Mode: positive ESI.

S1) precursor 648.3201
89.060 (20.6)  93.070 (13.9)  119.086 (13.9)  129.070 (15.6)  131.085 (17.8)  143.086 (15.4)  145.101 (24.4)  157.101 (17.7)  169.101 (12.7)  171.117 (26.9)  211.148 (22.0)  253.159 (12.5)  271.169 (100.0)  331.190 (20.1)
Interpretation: Best ion formula, uncertain: C30H50NO14+. Observed at 5.5 min.
Assigned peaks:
  89.060: C4H9O2+
  93.070: C7H9+
  119.086: C9H11+
  129.070: C10H9+
  131.085: C10H11+
  143.086: C11H11+
  145.101: C11H13+
  157.101: C12H13+
  169.101: C13H13+
  171.117: C13H15+
  211.148: C16H19+
  253.159: C18H21O+
  271.169: C18H23O2+
  331.190: C20H27O4+

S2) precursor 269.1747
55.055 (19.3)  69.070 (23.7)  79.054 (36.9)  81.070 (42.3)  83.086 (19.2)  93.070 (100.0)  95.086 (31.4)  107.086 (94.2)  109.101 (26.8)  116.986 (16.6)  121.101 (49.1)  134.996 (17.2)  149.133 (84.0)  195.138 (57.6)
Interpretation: Ion C15H25O4+, likely [M+H]+ of C15H24O4; structure open. Observed at 5.5 min.
Assigned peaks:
  55.055: C4H7+
  69.070: C5H9+
  79.054: C6H7+
  81.070: C6H9+
  83.086: C6H11+
  93.070: C7H9+
  95.086: C7H11+
  107.086: C8H11+
  109.101: C8H13+
  149.133: C11H17+
  195.138: C12H19O2+ (C3H6O2 lost)

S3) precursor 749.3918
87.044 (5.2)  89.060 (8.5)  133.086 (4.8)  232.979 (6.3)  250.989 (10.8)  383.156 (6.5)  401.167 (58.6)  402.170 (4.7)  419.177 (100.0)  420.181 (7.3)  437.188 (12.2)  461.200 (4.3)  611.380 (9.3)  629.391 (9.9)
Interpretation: Fragments with one fitting formula: 89.060 C4H9O2+, 87.044 C4H7O2+. Observed at 5.7 min.

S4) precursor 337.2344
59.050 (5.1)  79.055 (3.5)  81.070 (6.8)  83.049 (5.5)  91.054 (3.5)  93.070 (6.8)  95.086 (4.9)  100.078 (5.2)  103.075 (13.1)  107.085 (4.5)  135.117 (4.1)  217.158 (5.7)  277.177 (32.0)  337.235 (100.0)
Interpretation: Ion C18H34NaO4+, likely [M+Na]+ of C18H34O4; structure open. Observed at 5.5 min.
Assigned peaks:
  59.050: C3H7O+
  79.055: C6H7+
  81.070: C6H9+
  83.049: C5H7O+
  91.054: C7H7+
  93.070: C7H9+
  95.086: C7H11+
  103.075: C5H11O2+
  107.085: C8H11+
  135.117: C10H15+
  217.158: C15H21O+
  277.177: C15H26NaO3+ (C3H8O lost)
  337.235: precursor

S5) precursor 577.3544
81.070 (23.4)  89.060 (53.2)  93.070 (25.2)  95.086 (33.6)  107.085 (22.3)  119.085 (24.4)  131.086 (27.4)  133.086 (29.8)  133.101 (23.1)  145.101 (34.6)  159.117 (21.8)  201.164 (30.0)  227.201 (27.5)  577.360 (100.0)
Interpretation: Fragments with one fitting formula: 159.117 C12H15+, 145.101 C11H13+, 131.086 C10H11+, 119.085 C9H11+, 107.085 C8H11+, 95.086 C7H11+, 93.070 C7H9+, 89.060 C4H9O2+, 81.070 C6H9+. Observed at 5.6 min.

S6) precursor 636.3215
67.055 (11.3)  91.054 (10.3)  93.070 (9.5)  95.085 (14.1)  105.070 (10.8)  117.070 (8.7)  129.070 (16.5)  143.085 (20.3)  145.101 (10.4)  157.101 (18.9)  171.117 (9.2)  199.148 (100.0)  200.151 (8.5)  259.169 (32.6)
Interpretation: Ranked ion formulas (unconfirmed): C29H50NO14+ (96% of fragment height). The first would be C29H46O14 as [M+NH4]+. If C29H50NO14+: fragments: 259.169 C17H23O2+, 199.148 C15H19+, 171.117 C13H15+, 157.101 C12H13+, 145.101 C11H13+, 143.085 C11H11+, 129.070 C10H9+, 117.070 C9H9+, 105.070 C8H9+, 95.085 C7H11+, 93.070 C7H9+, 91.054 C7H7+, 67.055 C5H7+. Observed at 5.5 min.

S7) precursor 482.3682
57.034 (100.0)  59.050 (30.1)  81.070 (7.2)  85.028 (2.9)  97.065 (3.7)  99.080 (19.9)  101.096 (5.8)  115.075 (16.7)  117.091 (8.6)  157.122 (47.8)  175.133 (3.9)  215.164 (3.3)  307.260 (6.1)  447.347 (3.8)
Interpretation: Ion C24H52NO8+, likely [M+NH4]+ of C24H48O8; structure open. Observed at 5.5 min.
Ranked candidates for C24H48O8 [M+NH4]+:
  C=CCOCC(C)OCC(C)OCC(C)OCC(C)OCC(C)OCC(C)OCC(C)O (in silico), p=10%
  1,5,9,13,17,21,25,29-octaoxacyclodotriacontane, C1COCCCOCCCOCCCOCCCOCCCOCCCOCCCOC1, p=8%
  none of these, p=82%
Assigned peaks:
  57.034: C3H5O+
  59.050: C3H7O+
  81.070: C6H9+
  99.080: C6H11O+
  101.096: C6H13O+
  115.075: C6H11O2+
  117.091: C6H13O2+
  157.122: C9H17O2+

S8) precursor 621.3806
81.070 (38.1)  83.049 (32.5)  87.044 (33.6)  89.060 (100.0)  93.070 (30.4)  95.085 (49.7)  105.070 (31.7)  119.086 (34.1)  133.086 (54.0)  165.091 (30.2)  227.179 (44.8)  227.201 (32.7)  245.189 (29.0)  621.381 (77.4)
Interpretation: Tentatively CCCCCCCCC(=O)OCCOCCOCCOCCOCCOCCOCCOCCOCCOCCO (C29H58O12, [M+Na]+). This ion alone may not settle the call. Observed at 5.6 min.
Assigned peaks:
  81.070: C6H9+
  83.049: C5H7O+
  87.044: C4H7O2+
  89.060: C4H9O2+
  93.070: C7H9+
  95.085: C7H11+
  105.070: C8H9+
  119.086: C9H11+
  165.091: C10H13O2+
  227.179: C17H23+
  227.201: C14H27O2+
  245.189: C17H25O+
  621.381: precursor

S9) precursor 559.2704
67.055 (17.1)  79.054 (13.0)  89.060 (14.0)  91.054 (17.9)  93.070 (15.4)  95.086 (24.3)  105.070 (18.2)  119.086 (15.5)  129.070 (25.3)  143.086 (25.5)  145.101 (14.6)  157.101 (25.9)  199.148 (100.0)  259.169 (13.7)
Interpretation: Fragments with one fitting formula: 157.101 C12H13+, 145.101 C11H13+, 143.086 C11H11+, 129.070 C10H9+, 119.086 C9H11+, 105.070 C8H9+, 95.086 C7H11+, 93.070 C7H9+, 91.054 C7H7+, 89.060 C4H9O2+, 79.054 C6H7+, 67.055 C5H7+. Ranked ion formulas (unconfirmed): C22H43N2O14+ (100% of fragment height). Observed at 5.6 min.

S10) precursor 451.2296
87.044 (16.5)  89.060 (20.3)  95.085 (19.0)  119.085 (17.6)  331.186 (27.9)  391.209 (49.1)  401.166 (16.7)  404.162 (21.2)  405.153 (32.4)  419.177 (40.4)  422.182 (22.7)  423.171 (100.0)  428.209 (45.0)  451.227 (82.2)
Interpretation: Mass differences fit C2H4O2 to 391.209. Fragments with one fitting formula: 119.085 C9H11+, 95.085 C7H11+, 89.060 C4H9O2+, 87.044 C4H7O2+. Observed at 5.6 min.

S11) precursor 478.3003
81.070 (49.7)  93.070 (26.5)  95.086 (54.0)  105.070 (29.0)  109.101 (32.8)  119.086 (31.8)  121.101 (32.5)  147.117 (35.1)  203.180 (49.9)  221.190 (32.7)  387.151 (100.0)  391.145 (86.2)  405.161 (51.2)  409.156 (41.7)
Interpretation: Best ion formula, uncertain: C23H44NO9+. The call may need more than this one scan. Observed at 5.5 min.
Assigned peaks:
  81.070: C6H9+
  93.070: C7H9+
  95.086: C7H11+
  105.070: C8H9+
  109.101: C8H13+
  119.086: C9H11+
  147.117: C11H15+
  203.180: C15H23+
  221.190: C15H25O+

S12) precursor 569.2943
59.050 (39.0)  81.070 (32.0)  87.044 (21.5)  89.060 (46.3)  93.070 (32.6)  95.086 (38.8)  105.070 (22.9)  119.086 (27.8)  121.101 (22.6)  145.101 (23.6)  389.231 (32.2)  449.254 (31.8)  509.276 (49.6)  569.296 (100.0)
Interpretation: Mass differences fit C6H12O6 to 389.231. Ranked ion formulas (unconfirmed): C29H45O11+ (96% of fragment height). If C29H45O11+: main product ions: 509.276 C27H41O9+, 449.254 C25H37O7+, 389.231 C23H33O5+, 145.101 C11H13+, 119.086 C9H11+, 105.070 C8H9+, 95.086 C7H11+, 93.070 C7H9+, 89.060 C4H9O2+, 87.044 C4H7O2+, 81.070 C6H9+, 59.050 C3H7O+. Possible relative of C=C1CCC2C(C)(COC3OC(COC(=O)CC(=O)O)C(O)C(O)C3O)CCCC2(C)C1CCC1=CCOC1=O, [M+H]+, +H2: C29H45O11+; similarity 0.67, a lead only. Observed at 5.5 min.

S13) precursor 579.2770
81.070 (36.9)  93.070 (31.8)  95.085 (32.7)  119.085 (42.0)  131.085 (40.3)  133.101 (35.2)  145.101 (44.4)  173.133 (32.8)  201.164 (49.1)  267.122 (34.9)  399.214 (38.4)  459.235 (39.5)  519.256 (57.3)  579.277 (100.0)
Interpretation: Best ion formula, uncertain: C28H44NaO11+. Observed at 5.7 min.
Assigned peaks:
  81.070: C6H9+
  93.070: C7H9+
  95.085: C7H11+
  119.085: C9H11+
  131.085: C10H11+
  145.101: C11H13+
  173.133: C13H17+
  201.164: C15H21+
  267.122: C14H19O5+
  399.214: C22H32NaO5+
  459.235: C24H36NaO7+
  519.256: C26H40NaO9+ (C2H4O2 lost)
  579.277: precursor

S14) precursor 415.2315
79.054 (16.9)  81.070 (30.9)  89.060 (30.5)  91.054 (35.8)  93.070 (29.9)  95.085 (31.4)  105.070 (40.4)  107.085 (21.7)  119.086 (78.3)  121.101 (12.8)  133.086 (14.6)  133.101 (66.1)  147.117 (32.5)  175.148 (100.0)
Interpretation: Ion C21H35O8+, likely [M+H]+ of C21H34O8; structure open. Observed at 5.6 min.
Ranked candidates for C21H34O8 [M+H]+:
  CC(=O)OC(C)C=CC1=C(C)CC(OC2OC(CO)C(O)C(O)C2O)CC1(C)C (in silico), p=11%
  none of these, p=89%
Assigned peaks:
  79.054: C6H7+
  81.070: C6H9+
  89.060: C4H9O2+
  91.054: C7H7+
  93.070: C7H9+
  95.085: C7H11+
  105.070: C8H9+
  107.085: C8H11+
  119.086: C9H11+
  147.117: C11H15+
  175.148: C13H19+

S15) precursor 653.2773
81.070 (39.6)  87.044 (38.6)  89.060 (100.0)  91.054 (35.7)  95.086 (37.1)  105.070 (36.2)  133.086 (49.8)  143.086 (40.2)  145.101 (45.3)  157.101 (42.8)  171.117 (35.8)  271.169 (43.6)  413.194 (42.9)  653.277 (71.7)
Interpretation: Fragments with one fitting formula: 171.117 C13H15+, 157.101 C12H13+, 145.101 C11H13+, 143.086 C11H11+, 105.070 C8H9+, 95.086 C7H11+, 91.054 C7H7+, 89.060 C4H9O2+, 87.044 C4H7O2+, 81.070 C6H9+. Ranked ion formulas (unconfirmed): C27H45N2O16+ (100% of fragment height). Observed at 5.5 min.

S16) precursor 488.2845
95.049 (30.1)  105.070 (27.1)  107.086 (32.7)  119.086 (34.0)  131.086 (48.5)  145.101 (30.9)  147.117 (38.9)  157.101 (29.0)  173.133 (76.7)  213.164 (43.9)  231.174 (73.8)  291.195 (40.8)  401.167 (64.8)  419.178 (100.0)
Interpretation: Ion C24H42NO9+, likely [M+NH4]+ of C24H38O9; structure open. Observed at 5.5 min.
Assigned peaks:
  95.049: C6H7O+
  105.070: C8H9+
  107.086: C8H11+
  119.086: C9H11+
  131.086: C10H11+
  145.101: C11H13+
  147.117: C11H15+
  157.101: C12H13+
  173.133: C13H17+
  213.164: C16H21+
  231.174: C16H23O+
  291.195: C18H27O3+

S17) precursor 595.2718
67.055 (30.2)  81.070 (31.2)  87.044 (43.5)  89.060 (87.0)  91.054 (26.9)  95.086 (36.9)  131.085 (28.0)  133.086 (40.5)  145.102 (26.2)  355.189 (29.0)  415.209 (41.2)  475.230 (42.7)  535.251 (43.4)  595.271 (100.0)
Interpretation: Best ion formula, uncertain: C28H44NaO12+. This ion alone may not settle the call. Observed at 5.5 min.
Assigned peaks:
  67.055: C5H7+
  81.070: C6H9+
  87.044: C4H7O2+
  89.060: C4H9O2+
  91.054: C7H7+
  95.086: C7H11+
  131.085: C10H11+
  145.102: C11H13+
  355.189: C20H28NaO4+
  415.209: C22H32NaO6+
  475.230: C24H36NaO8+
  535.251: C26H40NaO10+ (C2H4O2 lost)
  595.271: precursor

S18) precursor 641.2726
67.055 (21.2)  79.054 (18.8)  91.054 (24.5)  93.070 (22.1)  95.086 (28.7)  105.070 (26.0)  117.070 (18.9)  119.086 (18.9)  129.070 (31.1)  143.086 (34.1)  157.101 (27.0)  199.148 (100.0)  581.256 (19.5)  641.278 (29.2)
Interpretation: Fragments with one fitting formula: 157.101 C12H13+, 143.086 C11H11+, 129.070 C10H9+, 119.086 C9H11+, 117.070 C9H9+, 105.070 C8H9+, 95.086 C7H11+, 93.070 C7H9+, 91.054 C7H7+, 79.054 C6H7+, 67.055 C5H7+. Ranked ion formulas (unconfirmed): C38H41O9+ (95% of fragment height). Observed at 5.5 min.

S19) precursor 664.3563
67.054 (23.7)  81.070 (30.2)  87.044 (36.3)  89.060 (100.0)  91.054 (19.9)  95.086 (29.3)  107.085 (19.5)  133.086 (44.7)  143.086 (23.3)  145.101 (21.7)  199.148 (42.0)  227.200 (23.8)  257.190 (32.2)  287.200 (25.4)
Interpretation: Ion C28H58NO14S+, likely [M+NH4]+ of C28H54O14S; structure open. A better scan would help confirm this. Observed at 5.6 min.
Assigned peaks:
  67.054: C5H7+
  81.070: C6H9+
  87.044: C4H7O2+
  89.060: C4H9O2+
  91.054: C7H7+
  95.086: C7H11+
  107.085: C8H11+
  143.086: C11H11+
  145.101: C11H13+
  199.148: C15H19+
  227.200: C14H27O2+
  257.190: C18H25O+
  287.200: C19H27O2+

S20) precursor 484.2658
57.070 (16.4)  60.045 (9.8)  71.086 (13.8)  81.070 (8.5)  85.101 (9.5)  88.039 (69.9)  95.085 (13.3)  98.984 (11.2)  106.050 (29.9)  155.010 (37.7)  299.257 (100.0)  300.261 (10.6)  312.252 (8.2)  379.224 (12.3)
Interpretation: A weak lead: LPS 15:0, C21H42NO9P, [M+H]+. Observed at 5.6 min.
Assigned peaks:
  57.070: C4H9+
  60.045: C2H6NO+
  71.086: C5H11+
  81.070: C6H9+
  85.101: C6H13+
  88.039: C3H6NO2+
  95.085: C7H11+
  98.984: H4O4P+
  106.050: C3H8NO3+
  155.010: C3H8O5P+
  299.257: C18H35O3+
  312.252: C18H34NO3+
  379.224: C18H36O6P+

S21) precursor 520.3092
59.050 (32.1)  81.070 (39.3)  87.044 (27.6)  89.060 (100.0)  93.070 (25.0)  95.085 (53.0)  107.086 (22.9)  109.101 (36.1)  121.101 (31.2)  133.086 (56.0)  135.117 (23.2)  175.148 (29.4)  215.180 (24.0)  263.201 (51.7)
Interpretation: Ion C25H46NO10+, likely [M+NH4]+ of C25H42O10; structure open. Observed at 5.6 min.
Assigned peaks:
  59.050: C3H7O+
  81.070: C6H9+
  87.044: C4H7O2+
  89.060: C4H9O2+
  93.070: C7H9+
  95.085: C7H11+
  107.086: C8H11+
  109.101: C8H13+
  135.117: C10H15+
  175.148: C13H19+
  215.180: C16H23+
  263.201: C17H27O2+

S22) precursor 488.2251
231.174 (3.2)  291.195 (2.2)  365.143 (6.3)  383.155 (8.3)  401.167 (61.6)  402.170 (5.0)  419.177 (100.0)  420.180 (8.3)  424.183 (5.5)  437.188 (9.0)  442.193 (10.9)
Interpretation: Ranked ion formulas (unconfirmed): C19H39NO11P+ (80% of fragment height). Observed at 5.6 min.

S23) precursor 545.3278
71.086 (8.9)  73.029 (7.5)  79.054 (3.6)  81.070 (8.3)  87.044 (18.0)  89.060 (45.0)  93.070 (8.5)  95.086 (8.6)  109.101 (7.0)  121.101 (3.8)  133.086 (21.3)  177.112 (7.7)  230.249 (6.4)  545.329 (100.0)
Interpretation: Best ion formula, uncertain: C26H50NaO10+. This ion alone may not settle the call. Observed at 5.6 min.
Assigned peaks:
  71.086: C5H11+
  73.029: C3H5O2+
  79.054: C6H7+
  81.070: C6H9+
  87.044: C4H7O2+
  89.060: C4H9O2+
  93.070: C7H9+
  95.086: C7H11+
  109.101: C8H13+
  177.112: C8H17O4+
  545.329: precursor

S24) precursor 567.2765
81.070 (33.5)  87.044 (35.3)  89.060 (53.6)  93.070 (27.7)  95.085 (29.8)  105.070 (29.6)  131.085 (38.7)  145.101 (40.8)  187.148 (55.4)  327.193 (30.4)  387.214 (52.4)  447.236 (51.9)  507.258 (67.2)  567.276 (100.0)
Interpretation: Ion C27H44NaO11+, likely [M+Na]+ of C27H44O11; structure open. This ion alone may not settle the call. Observed at 5.6 min.
Assigned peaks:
  81.070: C6H9+
  87.044: C4H7O2+
  89.060: C4H9O2+
  93.070: C7H9+
  95.085: C7H11+
  105.070: C8H9+
  131.085: C10H11+
  145.101: C11H13+
  187.148: C14H19+
  327.193: C19H28NaO3+
  387.214: C21H32NaO5+
  567.276: precursor

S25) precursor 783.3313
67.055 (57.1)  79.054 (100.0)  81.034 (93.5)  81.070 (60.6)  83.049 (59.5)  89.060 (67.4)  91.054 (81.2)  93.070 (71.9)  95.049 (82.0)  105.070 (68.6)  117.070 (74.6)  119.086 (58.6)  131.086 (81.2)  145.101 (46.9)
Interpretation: Fragments with one fitting formula: 145.101 C11H13+, 131.086 C10H11+, 119.086 C9H11+, 117.070 C9H9+, 105.070 C8H9+, 95.049 C6H7O+, 93.070 C7H9+, 91.054 C7H7+, 89.060 C4H9O2+, 83.049 C5H7O+, 81.070 C6H9+, 81.034 C5H5O+, 79.054 C6H7+, 67.055 C5H7+. Observed at 5.5 min.

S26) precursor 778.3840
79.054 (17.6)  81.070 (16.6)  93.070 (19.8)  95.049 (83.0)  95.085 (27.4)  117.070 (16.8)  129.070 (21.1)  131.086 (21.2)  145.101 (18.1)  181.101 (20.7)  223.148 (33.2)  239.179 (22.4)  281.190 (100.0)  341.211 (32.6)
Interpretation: Best ion formula, uncertain: C36H60NO17+. Observed at 5.6 min.
Assigned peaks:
  79.054: C6H7+
  81.070: C6H9+
  93.070: C7H9+
  95.049: C6H7O+
  95.085: C7H11+
  117.070: C9H9+
  129.070: C10H9+
  131.086: C10H11+
  145.101: C11H13+
  181.101: C14H13+
  223.148: C17H19+
  239.179: C18H23+
  281.190: C20H25O+
  341.211: C22H29O3+

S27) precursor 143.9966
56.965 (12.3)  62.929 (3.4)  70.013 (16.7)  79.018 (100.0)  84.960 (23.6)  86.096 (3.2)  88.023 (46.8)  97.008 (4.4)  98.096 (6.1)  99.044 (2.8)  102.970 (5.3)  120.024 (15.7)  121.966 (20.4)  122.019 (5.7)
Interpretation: Fragments with one fitting formula: 79.018 C5H3O+. Observed at 5.6 min.

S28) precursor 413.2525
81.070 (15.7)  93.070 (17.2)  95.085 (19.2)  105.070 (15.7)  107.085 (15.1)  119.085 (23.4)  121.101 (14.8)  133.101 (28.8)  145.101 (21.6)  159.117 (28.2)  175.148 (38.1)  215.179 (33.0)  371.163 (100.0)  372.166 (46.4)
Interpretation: Ion C22H37O7+, likely [M+H]+ of C22H36O7; structure open. A better scan would help confirm this. Observed at 5.7 min.
Assigned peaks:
  81.070: C6H9+
  93.070: C7H9+
  95.085: C7H11+
  105.070: C8H9+
  107.085: C8H11+
  119.085: C9H11+
  145.101: C11H13+
  159.117: C12H15+
  175.148: C13H19+
  215.179: C16H23+

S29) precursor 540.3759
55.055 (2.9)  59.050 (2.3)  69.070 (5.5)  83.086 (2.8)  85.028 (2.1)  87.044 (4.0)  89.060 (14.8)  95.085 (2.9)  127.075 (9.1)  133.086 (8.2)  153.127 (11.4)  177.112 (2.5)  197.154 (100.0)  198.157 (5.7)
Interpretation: Best ion formula, uncertain: C26H54NO10+. A better scan would help confirm this. Observed at 5.6 min.
Assigned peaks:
  69.070: C5H9+
  87.044: C4H7O2+
  89.060: C4H9O2+
  127.075: C7H11O2+
  153.127: C10H17O+
  197.154: C12H21O2+

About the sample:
Organism or sample type: Homo sapiens
Mass spectrometer: Q Exactive
Study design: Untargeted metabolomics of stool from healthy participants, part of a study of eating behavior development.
Material: stool
Extract: ethanol-water (9:1)
Clinical group: healthy
Method: C18 RP-UHPLC, Q Exactive, positive mode
Title: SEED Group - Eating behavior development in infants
